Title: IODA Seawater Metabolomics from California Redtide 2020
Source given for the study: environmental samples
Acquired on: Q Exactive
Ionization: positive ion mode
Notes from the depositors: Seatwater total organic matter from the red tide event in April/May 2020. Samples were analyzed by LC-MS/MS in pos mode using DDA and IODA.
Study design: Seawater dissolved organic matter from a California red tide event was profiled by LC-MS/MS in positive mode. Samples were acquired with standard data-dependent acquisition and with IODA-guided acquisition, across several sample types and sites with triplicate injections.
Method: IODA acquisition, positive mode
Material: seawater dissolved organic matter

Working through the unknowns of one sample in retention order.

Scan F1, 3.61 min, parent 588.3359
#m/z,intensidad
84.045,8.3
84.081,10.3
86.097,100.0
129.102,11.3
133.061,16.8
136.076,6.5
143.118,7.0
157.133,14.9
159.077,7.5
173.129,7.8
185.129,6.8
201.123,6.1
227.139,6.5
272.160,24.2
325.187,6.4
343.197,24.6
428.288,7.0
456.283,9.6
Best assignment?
Low-mass fragments fit 173.129 C8H17N2O2+, 159.077 C6H11N2O3+, 157.133 C8H17N2O+, 143.118 C7H15N2O+, 129.102 C6H13N2O+, 86.097 C5H12N+, 84.081 C5H10N+, 84.045 C4H6NO+.

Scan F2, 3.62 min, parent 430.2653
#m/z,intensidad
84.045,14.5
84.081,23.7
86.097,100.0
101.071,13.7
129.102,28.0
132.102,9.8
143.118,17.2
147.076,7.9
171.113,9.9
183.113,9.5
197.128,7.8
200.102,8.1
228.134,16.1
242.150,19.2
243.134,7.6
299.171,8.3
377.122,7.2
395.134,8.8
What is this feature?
Main product ions: 242.150 C11H20N3O3+, 129.102 C6H13N2O+, 86.097 C5H12N+, 84.081 C5H10N+. Likely formula C19H35N5O6 ([M+H]+, ion C19H36N5O6+). Confidence 0.89.

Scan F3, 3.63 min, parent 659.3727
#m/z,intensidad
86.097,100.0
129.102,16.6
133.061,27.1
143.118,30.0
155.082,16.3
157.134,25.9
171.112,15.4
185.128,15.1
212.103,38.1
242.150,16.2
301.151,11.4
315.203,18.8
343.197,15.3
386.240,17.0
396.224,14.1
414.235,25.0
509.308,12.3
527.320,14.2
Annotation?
Assigned ions: 212.103 C9H14N3O3+, 143.118 C7H15N2O+, 86.097 C5H12N+. Ion formula probably C28H51N8O10+. Confidence 0.59.

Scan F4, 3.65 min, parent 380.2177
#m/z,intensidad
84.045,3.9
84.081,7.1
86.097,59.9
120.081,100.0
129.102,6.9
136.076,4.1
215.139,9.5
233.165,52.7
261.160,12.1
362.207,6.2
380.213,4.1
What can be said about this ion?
Fragments: 261.160 C15H21N2O2+, 233.165 C14H21N2O+, 120.081 C8H10N+, 86.097 C5H12N+. Likely formula C19H29N3O5 ([M+H]+, ion C19H30N3O5+). Confidence 1.00.
Possible structures for C19H29N3O5 [M+H]+ (probability): Leu-Phe-Thr, CC(C)CC(N)C(=O)NC(Cc1ccccc1)C(=O)NC(C(=O)O)C(C)O 0.23; none of these 0.77

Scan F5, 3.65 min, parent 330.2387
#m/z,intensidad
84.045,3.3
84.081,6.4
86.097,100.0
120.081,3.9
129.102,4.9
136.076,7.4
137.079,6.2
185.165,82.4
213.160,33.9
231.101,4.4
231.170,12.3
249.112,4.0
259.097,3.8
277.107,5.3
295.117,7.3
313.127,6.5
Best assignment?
Assigned ions: 231.170 C11H23N2O3+, 213.160 C11H21N2O2+, 185.165 C10H21N2O+, 136.076 C8H10NO+, 86.097 C5H12N+, 84.081 C5H10N+. Tentatively Ile-Val-Val, CCC(C)C(N)C(=O)NC(C(=O)NC(C(=O)O)C(C)C)C(C)C or a related isomer (C16H31N3O4, [M+H]+). Class: Polypeptides. Confidence 0.52.
Possible structures for C16H31N3O4 [M+H]+ (probability): Ile-Val-Val, CCC(C)C(N)C(=O)NC(C(=O)NC(C(=O)O)C(C)C)C(C)C 0.22; Leu-Val-Val, CC(C)CC(N)C(=O)NC(C(=O)NC(C(=O)O)C(C)C)C(C)C 0.19; Val-Leu-Val, CC(C)CC(NC(=O)C(N)C(C)C)C(=O)NC(C(=O)O)C(C)C 0.03; none of these 0.56

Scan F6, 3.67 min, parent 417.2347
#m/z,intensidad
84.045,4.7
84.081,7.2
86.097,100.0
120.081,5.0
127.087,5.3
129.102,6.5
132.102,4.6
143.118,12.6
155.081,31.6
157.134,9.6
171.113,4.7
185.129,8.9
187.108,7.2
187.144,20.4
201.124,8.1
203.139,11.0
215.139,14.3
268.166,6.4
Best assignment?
Main product ions: 215.139 C10H19N2O3+, 203.139 C9H19N2O3+, 187.144 C9H19N2O2+, 155.081 C7H11N2O2+, 143.118 C7H15N2O+, 86.097 C5H12N+. Likely formula C18H32N4O7 ([M+H]+, ion C18H33N4O7+). Confidence 0.89.

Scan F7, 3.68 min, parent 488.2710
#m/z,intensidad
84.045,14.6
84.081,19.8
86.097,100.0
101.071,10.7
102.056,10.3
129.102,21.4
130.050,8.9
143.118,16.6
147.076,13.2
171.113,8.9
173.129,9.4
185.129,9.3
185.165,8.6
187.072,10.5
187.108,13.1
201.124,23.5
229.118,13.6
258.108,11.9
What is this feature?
Fragment formulas: 201.124 C9H17N2O3+, 86.097 C5H12N+. Likely formula C21H37N5O8 ([M+H]+, ion C21H38N5O8+). Confidence 0.81.

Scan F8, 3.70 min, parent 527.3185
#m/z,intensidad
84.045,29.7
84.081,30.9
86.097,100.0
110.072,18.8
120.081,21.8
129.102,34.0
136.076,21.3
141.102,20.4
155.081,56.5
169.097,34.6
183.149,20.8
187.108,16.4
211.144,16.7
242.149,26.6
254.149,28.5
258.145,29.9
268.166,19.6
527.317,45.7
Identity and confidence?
Ion formula probably C24H43N6O7+. This ion alone may not settle the call. Confidence 0.69.

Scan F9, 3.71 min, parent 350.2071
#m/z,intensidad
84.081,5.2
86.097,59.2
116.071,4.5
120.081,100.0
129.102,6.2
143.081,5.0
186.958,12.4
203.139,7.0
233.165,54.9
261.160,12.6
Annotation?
Tentatively Phe-Ile-Ala, CCC(C)C(NC(=O)C(N)Cc1ccccc1)C(=O)NC(C)C(=O)O or a related isomer (C18H27N3O4, [M+H]+). Class: Polypeptides. Confidence 0.52.
Possible structures for C18H27N3O4 [M+H]+ (probability): Phe-Ile-Ala, CCC(C)C(NC(=O)C(N)Cc1ccccc1)C(=O)NC(C)C(=O)O 0.06; Leu-Phe-Ala, CC(C)CC(N)C(=O)NC(Cc1ccccc1)C(=O)NC(C)C(=O)O 0.06; Ile-Phe-Ala, CCC(C)C(N)C(=O)NC(Cc1ccccc1)C(=O)NC(C)C(=O)O 0.04; Phe-Ala-Ile, CCC(C)C(NC(=O)C(C)NC(=O)C(N)Cc1ccccc1)C(=O)O 0.03; none of these 0.81

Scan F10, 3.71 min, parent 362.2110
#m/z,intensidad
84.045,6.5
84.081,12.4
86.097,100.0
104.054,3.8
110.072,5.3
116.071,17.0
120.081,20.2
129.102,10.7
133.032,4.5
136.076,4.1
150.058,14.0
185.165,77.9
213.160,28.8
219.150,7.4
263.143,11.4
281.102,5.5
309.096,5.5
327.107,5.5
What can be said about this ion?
Tentatively Leu-Val-Met, CSCCC(NC(=O)C(NC(=O)C(N)CC(C)C)C(C)C)C(=O)O or a related isomer (C16H31N3O4S, [M+H]+). Confidence 0.51.

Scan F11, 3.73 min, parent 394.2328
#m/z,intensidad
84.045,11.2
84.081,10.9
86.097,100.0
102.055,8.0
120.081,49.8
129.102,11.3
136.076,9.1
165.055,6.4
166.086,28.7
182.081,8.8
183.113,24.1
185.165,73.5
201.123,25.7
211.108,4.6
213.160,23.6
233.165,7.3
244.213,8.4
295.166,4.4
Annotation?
Tentatively Val-Leu-Tyr, CC(C)CC(NC(=O)C(N)C(C)C)C(=O)NC(Cc1ccc(O)cc1)C(=O)O or a related isomer (C20H31N3O5, [M+H]+). Class: Polypeptides. Confidence 0.51.

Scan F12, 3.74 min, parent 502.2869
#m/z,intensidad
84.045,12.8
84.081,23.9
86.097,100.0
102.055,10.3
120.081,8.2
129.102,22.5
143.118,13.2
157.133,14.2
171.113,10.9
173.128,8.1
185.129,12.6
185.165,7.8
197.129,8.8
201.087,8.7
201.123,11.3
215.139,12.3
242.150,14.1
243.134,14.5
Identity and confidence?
Ion formula probably C22H40N5O8+. Confidence 0.62.

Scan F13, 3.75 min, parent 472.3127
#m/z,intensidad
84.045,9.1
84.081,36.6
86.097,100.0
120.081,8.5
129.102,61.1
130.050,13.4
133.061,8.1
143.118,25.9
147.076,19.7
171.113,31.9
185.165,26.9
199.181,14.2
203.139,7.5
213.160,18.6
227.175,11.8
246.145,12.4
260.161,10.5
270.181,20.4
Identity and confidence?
Likely formula C22H41N5O6 ([M+H]+, ion C22H42N5O6+). Confidence 0.88.

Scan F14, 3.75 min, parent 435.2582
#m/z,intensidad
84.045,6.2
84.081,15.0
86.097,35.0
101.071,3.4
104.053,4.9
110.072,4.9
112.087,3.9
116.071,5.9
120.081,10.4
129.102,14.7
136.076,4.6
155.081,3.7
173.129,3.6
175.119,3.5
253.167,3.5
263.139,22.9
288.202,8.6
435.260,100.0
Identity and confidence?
Ion formula probably C22H35N4O5+. This ion alone may not settle the call. Confidence 0.53.

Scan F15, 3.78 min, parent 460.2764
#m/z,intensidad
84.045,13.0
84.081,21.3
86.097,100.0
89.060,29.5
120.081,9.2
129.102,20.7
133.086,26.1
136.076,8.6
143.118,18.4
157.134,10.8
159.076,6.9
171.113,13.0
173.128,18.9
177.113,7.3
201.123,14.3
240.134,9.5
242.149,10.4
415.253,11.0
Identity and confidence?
Peaks explained: 133.086 C6H13O3+, 89.060 C4H9O2+, 86.097 C5H12N+, 84.081 C5H10N+. Likely formula C20H37N5O7 ([M+H]+, ion C20H38N5O7+). Confidence 0.75.

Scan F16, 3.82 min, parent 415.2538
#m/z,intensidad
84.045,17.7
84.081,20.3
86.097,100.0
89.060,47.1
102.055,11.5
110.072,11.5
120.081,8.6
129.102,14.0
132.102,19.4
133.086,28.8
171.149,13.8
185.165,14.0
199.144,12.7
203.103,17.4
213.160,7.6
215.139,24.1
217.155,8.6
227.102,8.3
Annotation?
Low-mass fragments fit 171.149 C9H19N2O+, 133.086 C6H13O3+, 132.102 C6H14NO2+, 129.102 C6H13N2O+, 89.060 C4H9O2+, 86.097 C5H12N+, 84.081 C5H10N+, 84.045 C4H6NO+.

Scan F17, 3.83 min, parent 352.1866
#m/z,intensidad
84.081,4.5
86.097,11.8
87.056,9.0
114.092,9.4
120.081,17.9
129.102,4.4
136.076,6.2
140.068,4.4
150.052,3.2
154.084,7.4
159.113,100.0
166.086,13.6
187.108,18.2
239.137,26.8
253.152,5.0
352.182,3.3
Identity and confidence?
Likely formula C17H25N3O5 ([M+H]+, ion C17H26N3O5+). Class: Polypeptides. Confidence 1.00.
Possible structures for C17H25N3O5 [M+H]+ (probability): Ser-Val-Phe, CC(C)C(NC(=O)C(N)CO)C(=O)NC(Cc1ccccc1)C(=O)O 0.24; Val-Ser-Phe, CC(C)C(N)C(=O)NC(CO)C(=O)NC(Cc1ccccc1)C(=O)O 0.04; none of these 0.72

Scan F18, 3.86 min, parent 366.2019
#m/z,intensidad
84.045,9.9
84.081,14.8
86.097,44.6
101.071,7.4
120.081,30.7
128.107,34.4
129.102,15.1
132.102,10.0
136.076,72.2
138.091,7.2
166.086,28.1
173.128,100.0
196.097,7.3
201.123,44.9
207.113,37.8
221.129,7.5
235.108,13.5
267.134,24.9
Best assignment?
Peaks explained: 201.123 C9H17N2O3+, 173.128 C8H17N2O2+, 136.076 C8H10NO+. Tentatively Thr-Val-Phe, CC(C)C(NC(=O)C(N)C(C)O)C(=O)NC(Cc1ccccc1)C(=O)O or a related isomer (C18H27N3O5, [M+H]+). Class: Polypeptides. Confidence 0.56.
Possible structures for C18H27N3O5 [M+H]+ (probability): Thr-Val-Phe, CC(C)C(NC(=O)C(N)C(C)O)C(=O)NC(Cc1ccccc1)C(=O)O 0.56; Val-Thr-Phe, CC(C)C(N)C(=O)NC(C(=O)NC(Cc1ccccc1)C(=O)O)C(C)O 0.03; none of these 0.41

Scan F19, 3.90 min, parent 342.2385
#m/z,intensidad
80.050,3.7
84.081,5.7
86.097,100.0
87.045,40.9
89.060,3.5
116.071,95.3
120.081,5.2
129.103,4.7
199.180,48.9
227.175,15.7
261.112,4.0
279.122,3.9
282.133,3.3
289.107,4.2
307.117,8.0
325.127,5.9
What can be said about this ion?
Tentatively Ile-Ile-Pro, CCC(C)C(N)C(=O)NC(C(=O)N1CCCC1C(=O)O)C(C)CC or a related isomer (C17H31N3O4, [M+H]+). Class: Carboxylic acids and derivatives. Confidence 0.52.
Possible structures for C17H31N3O4 [M+H]+ (probability): Ile-Ile-Pro, CCC(C)C(N)C(=O)NC(C(=O)N1CCCC1C(=O)O)C(C)CC 0.24; Ile-Leu-Pro, CCC(C)C(N)C(=O)NC(CC(C)C)C(=O)N1CCCC1C(=O)O 0.08; Leu-Ile-Pro, CCC(C)C(NC(=O)C(N)CC(C)C)C(=O)N1CCCC1C(=O)O 0.05; Leu-Leu-Pro, CC(C)CC(N)C(=O)NC(CC(C)C)C(=O)N1CCCC1C(=O)O 0.05; none of these 0.58

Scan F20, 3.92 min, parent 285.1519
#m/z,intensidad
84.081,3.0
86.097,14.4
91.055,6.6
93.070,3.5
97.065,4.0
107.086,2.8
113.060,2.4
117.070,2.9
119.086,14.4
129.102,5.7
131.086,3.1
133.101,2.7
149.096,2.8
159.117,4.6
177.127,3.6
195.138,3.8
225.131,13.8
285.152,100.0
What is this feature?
Losses from the precursor: C2H4O2 to 225.131. Low-mass fragments fit 149.096 C10H13O+, 129.102 C6H13N2O+, 119.086 C9H11+, 107.086 C8H11+, 97.065 C6H9O+, 93.070 C7H9+, 91.055 C7H7+, 84.081 C5H10N+.

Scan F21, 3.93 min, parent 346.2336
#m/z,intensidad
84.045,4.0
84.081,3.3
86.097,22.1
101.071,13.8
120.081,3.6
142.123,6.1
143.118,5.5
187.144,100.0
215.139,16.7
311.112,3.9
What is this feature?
Tentatively Thr-Ile-Leu, CCC(C)C(NC(=O)C(N)C(C)O)C(=O)NC(CC(C)C)C(=O)O or a related isomer (C16H31N3O5, [M+H]+). Class: Polypeptides. Confidence 0.51.
Possible structures for C16H31N3O5 [M+H]+ (probability): Thr-Ile-Leu, CCC(C)C(NC(=O)C(N)C(C)O)C(=O)NC(CC(C)C)C(=O)O 0.09; Thr-Ile-Ile, CCC(C)C(NC(=O)C(NC(=O)C(N)C(C)O)C(C)CC)C(=O)O 0.05; Thr-Leu-Leu, CC(C)CC(NC(=O)C(CC(C)C)NC(=O)C(N)C(C)O)C(=O)O 0.05; Thr-Leu-Ile, CCC(C)C(NC(=O)C(CC(C)C)NC(=O)C(N)C(C)O)C(=O)O 0.04; none of these 0.77

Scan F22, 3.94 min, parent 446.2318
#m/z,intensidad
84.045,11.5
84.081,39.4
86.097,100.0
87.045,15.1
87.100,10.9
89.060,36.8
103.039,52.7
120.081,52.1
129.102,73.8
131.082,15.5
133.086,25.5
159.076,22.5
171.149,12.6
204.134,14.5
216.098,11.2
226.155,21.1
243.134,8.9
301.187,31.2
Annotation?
Formula candidates: C20H36N3O6S+ 0.36. Low-mass fragments fit 159.076 C6H11N2O3+, 133.086 C6H13O3+, 129.102 C6H13N2O+, 120.081 C8H10N+, 103.039 C4H7O3+, 89.060 C4H9O2+, 86.097 C5H12N+, 84.081 C5H10N+.

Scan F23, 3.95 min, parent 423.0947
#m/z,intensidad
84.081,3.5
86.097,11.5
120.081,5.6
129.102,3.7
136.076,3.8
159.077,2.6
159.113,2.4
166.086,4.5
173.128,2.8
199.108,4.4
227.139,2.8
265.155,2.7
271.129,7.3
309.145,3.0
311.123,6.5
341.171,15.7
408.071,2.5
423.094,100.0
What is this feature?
Low-mass fragments fit 159.113 C7H15N2O2+, 159.077 C6H11N2O3+, 136.076 C8H10NO+, 129.102 C6H13N2O+, 120.081 C8H10N+, 86.097 C5H12N+, 84.081 C5H10N+.

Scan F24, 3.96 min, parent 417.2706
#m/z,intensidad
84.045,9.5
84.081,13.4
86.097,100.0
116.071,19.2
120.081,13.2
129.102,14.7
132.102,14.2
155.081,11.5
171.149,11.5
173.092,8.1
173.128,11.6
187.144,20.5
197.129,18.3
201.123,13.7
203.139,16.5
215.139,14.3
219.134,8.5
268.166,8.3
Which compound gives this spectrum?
Peaks explained: 197.129 C10H17N2O2+, 187.144 C9H19N2O2+, 116.071 C5H10NO2+, 86.097 C5H12N+. Likely formula C19H36N4O6 ([M+H]+, ion C19H37N4O6+). Confidence 0.77.

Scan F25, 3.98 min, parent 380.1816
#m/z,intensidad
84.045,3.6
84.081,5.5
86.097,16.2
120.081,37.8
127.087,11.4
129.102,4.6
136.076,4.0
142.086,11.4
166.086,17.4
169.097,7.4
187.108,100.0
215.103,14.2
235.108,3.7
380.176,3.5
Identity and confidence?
Assigned ions: 187.108 C8H15N2O3+, 166.086 C9H12NO2+, 120.081 C8H10N+, 86.097 C5H12N+. Likely Asp-Val-Phe, CC(C)C(NC(=O)C(N)CC(=O)O)C(=O)NC(Cc1ccccc1)C(=O)O or a close isomer (C18H25N3O6, [M+H]+). Class: Polypeptides. Confidence 0.71.
Possible structures for C18H25N3O6 [M+H]+ (probability): Asp-Val-Phe, CC(C)C(NC(=O)C(N)CC(=O)O)C(=O)NC(Cc1ccccc1)C(=O)O 0.71; none of these 0.29
